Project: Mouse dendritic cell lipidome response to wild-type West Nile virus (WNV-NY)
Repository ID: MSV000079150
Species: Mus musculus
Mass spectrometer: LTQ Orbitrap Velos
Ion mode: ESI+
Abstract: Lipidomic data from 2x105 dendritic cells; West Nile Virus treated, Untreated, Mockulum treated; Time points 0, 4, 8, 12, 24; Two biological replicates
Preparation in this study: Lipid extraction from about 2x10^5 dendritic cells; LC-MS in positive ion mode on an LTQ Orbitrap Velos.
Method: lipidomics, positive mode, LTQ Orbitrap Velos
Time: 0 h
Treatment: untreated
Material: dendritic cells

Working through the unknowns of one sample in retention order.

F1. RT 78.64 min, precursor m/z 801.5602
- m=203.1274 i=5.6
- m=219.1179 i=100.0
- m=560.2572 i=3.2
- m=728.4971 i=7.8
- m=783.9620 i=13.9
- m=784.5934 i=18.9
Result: [M+NH4]+ of C48H69N3O6; best candidate, uncertain: Irganox 3114, CC(C)(C)c1cc(Cn2c(=O)n(Cc3cc(C(C)(C)C)c(O)c(C(C)(C)C)c3)c(=O)n(Cc3cc(C(C)(C)C)c(O)c(C(C)(C)C)c3)c2=O)cc(C(C)(C)C)c1O. A better scan would help confirm this.
Peak formulas, by exact mass: 219.1179 = C17H15+; 728.4971 = C46H66NO6+ loss of C2H7N3
Ranked candidates for C48H69N3O6 [M+NH4]+: Irganox 3114, CC(C)(C)c1cc(Cn2c(=O)n(Cc3cc(C(C)(C)C)c(O)c(C(C)(C)C)c3)c(=O)n(Cc3cc(C(C)(C)C)c(O)c(C(C)(C)C)c3)c2=O)cc(C(C)(C)C)c1O (62%); something else (38%)

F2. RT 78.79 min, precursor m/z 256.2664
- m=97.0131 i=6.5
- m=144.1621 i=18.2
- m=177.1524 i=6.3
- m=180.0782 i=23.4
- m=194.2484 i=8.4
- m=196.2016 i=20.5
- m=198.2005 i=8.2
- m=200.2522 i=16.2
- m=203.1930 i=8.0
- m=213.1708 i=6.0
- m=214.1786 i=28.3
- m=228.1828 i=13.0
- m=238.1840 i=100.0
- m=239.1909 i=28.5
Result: Tentative composition C16H34NO+. A better scan would help confirm this. Much of the strong signal is not assigned to this ion.

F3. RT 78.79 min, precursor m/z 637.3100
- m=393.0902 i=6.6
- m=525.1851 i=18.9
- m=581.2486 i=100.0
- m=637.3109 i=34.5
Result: Precursor loses C4H8 to 581.2486. Formula candidates: C29H49O15+ (score 0.35, explains 100%). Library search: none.

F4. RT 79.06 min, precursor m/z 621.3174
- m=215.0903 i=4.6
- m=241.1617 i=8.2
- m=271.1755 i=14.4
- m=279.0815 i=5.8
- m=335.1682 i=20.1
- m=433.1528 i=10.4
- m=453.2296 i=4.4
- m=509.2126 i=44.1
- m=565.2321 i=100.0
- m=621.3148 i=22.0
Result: The ion is C33H51O7P2+. A better scan would help confirm this. Much of the strong signal is not assigned to this ion.

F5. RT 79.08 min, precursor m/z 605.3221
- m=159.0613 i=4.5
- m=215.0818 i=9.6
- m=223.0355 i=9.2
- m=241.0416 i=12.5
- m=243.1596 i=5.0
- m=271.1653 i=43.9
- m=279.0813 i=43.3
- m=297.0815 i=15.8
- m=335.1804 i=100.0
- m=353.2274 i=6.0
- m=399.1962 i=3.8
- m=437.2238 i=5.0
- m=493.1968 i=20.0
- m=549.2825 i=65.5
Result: Likely Bis (2,4-di-tert-butylphenyl) pentaerythritol diphosphite, CC(C)(C)c1ccc(OP2OCC3(CO2)COP(Oc2ccc(C(C)(C)C)cc2C(C)(C)C)OC3)c(C(C)(C)C)c1 (C33H50O6P2, [M+H]+). Class: Benzene and substituted derivatives. A better scan would help confirm this.
Peak formulas, by exact mass: 241.0416 = C7H15O5P2+; 353.2274 = C20H34O3P+; 437.2238 = C20H39O6P2+; 493.1968 = C25H35O6P2+
Ranked candidates for C33H50O6P2 [M+H]+: Bis (2,4-di-tert-butylphenyl) pentaerythritol diphosphite, CC(C)(C)c1ccc(OP2OCC3(CO2)COP(Oc2ccc(C(C)(C)C)cc2C(C)(C)C)OC3)c(C(C)(C)C)c1 (73%); something else (27%)

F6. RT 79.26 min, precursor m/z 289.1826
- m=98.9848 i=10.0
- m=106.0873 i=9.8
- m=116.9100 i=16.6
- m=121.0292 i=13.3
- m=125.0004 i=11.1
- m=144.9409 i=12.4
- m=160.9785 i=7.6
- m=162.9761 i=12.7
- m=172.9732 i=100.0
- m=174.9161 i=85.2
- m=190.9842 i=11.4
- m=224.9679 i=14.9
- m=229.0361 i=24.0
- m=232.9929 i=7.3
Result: Tentative composition C18H25O3+. A better scan would help confirm this.

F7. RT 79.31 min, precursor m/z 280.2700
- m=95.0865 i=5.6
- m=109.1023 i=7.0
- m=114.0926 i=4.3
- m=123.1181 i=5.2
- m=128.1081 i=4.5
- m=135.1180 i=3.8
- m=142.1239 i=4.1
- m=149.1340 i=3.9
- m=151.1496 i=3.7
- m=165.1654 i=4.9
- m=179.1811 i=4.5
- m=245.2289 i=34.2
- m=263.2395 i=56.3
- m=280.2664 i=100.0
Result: No formula scored well. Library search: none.

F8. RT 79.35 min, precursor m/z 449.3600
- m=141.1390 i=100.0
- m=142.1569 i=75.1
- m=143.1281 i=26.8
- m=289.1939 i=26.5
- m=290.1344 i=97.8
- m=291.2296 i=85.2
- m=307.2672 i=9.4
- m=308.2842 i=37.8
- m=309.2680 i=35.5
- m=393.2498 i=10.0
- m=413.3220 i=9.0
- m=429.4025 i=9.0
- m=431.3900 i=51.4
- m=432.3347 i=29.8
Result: Precursor loses NH3 to 432.3347. Small ions: 141.1390 C8H17N2+. No formula scored well. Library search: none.
